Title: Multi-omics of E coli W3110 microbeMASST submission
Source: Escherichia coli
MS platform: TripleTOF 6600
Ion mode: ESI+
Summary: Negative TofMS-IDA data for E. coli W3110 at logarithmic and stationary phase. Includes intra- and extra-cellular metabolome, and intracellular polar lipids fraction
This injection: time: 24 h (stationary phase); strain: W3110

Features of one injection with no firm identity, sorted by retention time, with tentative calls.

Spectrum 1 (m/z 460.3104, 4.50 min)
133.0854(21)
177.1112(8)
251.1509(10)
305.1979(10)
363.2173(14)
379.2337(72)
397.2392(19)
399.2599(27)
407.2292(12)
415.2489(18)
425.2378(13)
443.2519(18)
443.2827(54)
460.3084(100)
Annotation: Losses from the precursor: NH3 to 443.2827.

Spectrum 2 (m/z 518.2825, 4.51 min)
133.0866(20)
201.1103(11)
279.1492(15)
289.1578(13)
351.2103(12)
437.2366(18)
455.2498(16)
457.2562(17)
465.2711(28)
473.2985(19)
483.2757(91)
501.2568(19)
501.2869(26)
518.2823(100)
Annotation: Losses from the precursor: NH3 to 501.2568. Low-mass fragments fit 133.0866 C6H13O3+.

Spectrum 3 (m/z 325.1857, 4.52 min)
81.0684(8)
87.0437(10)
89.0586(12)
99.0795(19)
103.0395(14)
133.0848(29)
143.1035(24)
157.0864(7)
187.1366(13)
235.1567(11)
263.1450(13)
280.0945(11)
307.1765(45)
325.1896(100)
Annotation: Losses from the precursor: H2O to 307.1765. Low-mass fragments fit 157.0864 C8H13O3+, 103.0395 C4H7O3+, 89.0586 C4H9O2+, 87.0437 C4H7O2+.

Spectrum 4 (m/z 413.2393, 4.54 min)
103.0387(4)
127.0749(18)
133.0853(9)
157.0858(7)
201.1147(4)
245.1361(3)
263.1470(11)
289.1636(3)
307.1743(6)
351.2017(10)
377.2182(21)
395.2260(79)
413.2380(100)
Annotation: Tentative composition C18H37O10+. (p = 0.58).
Peak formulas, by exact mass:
  103.0387 C4H7O3+
  127.0749 C7H11O2+
  133.0853 C6H13O3+
  157.0858 C8H13O3+
  263.1470 C12H23O6+
  307.1743 C14H27O7+
  351.2017 C16H31O8+ loss of C2H6O2
  377.2182 C18H33O8+ loss of 2 H2O
  395.2260 C18H35O9+ loss of H2O
  413.2380 C18H37O10+ (precursor)

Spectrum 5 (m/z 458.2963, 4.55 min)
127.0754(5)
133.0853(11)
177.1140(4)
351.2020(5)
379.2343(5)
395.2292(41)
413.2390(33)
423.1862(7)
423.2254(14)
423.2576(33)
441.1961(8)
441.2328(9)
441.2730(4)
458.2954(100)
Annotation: Losses from the precursor: H2O + NH3 to 423.2576, C2H7N to 413.2390.

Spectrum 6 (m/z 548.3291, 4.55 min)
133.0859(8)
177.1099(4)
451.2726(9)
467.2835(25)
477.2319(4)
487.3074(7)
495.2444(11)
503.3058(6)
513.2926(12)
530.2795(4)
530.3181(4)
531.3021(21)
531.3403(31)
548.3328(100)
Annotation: Losses from the precursor: NH3 to 531.3021, H2O to 530.3181, H2O + NH3 to 513.2926, CH3NO to 503.3058.

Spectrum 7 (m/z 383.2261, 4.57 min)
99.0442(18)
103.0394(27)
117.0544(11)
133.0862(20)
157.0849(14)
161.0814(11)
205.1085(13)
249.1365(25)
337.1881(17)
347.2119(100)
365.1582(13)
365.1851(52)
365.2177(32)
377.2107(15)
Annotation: Low-mass fragments fit 117.0544 C5H9O3+, 103.0394 C4H7O3+.

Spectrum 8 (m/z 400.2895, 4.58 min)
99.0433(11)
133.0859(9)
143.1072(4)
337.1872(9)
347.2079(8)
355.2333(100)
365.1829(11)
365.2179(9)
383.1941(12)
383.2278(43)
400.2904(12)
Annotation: Tentative composition C18H42NO8+. The call may need more than this one scan. (p = 0.56).
Peak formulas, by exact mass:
  99.0433 C5H7O2+
  133.0859 C6H13O3+
  143.1072 C8H15O2+
  355.2333 C16H35O8+ loss of C2H7N
  400.2904 C18H42NO8+ (precursor)

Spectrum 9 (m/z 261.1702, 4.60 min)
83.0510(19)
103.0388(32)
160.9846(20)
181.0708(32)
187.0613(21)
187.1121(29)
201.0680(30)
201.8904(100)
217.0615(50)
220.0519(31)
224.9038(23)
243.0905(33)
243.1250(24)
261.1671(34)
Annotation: Low-mass fragments fit 103.0388 C4H7O3+.

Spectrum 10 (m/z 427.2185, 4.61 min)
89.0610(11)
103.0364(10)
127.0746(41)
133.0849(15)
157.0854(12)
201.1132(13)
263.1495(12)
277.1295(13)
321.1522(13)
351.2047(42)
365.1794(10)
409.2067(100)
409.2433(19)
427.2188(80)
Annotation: Tentative composition C18H35O11+. This scan alone may not settle the call. (p = 0.56).
Candidates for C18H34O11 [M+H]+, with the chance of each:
  O=C(O)CCOCCOCCOCCOCCOCCOCCOCCC(=O)O: 0.21
  COC(=O)COCCOCCOCCOCCOCCOCCOCC(=O)OC: 0.04
  COC(=O)COCCOCCOCCOCCOCCOCCOCCC(=O)O: 0.04
  COC(=O)CCOCCOCCOCCOCCOCCOCCOCC(=O)O: 0.03
  none of these: 0.68
Peak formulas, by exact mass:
  127.0746 C7H11O2+
  133.0849 C6H13O3+
  157.0854 C8H13O3+
  201.1132 C10H17O4+
  263.1495 C12H23O6+
  277.1295 C12H21O7+
  321.1522 C14H25O8+
  365.1794 C16H29O9+ loss of C2H6O2
  409.2067 C18H33O10+ loss of H2O
  427.2188 C18H35O11+ (precursor)

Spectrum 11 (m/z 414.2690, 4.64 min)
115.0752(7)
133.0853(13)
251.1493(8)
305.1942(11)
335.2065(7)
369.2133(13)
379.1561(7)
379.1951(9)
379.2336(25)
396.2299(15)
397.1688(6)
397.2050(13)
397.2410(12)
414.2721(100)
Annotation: Losses from the precursor: NH3 to 397.2410, H2O + NH3 to 379.2336.

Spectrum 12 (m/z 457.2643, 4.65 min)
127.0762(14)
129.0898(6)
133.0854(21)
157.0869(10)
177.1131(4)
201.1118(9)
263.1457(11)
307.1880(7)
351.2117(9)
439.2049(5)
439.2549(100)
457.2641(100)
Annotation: Candidate ion formulas, none certain: C21H37N4O7+ (score 0.13, explains 82%). Losses from the precursor: H2O to 439.2549. Low-mass fragments fit 127.0762 C7H11O2+.

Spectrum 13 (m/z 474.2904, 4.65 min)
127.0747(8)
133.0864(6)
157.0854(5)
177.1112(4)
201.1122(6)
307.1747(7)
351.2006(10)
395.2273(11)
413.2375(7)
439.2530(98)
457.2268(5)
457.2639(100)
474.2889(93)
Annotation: Losses from the precursor: NH3 to 457.2639, H2O + NH3 to 439.2530. Low-mass fragments fit 133.0864 C6H13O3+.

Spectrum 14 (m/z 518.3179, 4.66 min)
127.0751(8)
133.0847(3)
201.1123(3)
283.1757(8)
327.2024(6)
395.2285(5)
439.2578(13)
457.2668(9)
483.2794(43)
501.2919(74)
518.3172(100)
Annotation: Candidate ion formulas, none certain: C26H45N3NaO6+ (score 0.09, explains 100%). Losses from the precursor: NH3 to 501.2919, H2O + NH3 to 483.2794.

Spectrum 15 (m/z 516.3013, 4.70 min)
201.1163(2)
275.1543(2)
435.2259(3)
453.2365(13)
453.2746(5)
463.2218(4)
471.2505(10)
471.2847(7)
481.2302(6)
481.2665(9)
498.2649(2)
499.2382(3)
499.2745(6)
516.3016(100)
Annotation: Tentative composition C22H46NO12+. The call may need more than this one scan.
